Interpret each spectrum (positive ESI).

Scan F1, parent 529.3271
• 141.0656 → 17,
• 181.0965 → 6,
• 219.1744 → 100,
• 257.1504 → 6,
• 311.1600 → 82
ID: Ion formula probably C30H45N2O6+. Confidence 0.80. Eluted at 5.7 min.
Fragment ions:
311.1600 = C15H23N2O5+
257.1504 = C12H21N2O4+
219.1744 = C15H23O+
181.0965 = C9H13N2O2+
141.0656 = C6H9N2O2+

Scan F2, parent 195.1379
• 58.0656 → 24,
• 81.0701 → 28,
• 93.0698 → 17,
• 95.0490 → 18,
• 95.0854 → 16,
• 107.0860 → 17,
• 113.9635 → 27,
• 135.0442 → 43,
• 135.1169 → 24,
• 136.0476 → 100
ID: Ion formula probably C12H19O2+. Eluted at 7.7 min.

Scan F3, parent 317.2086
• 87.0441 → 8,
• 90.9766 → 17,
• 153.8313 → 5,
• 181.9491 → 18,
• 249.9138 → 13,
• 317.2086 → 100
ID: The ion is C18H30NaO3+. Another ion of the same compound would help confirm this. Eluted at 11.8 min.

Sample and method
Instrument: Q Exactive
Method: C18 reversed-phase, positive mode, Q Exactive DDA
Run type: blank
Title: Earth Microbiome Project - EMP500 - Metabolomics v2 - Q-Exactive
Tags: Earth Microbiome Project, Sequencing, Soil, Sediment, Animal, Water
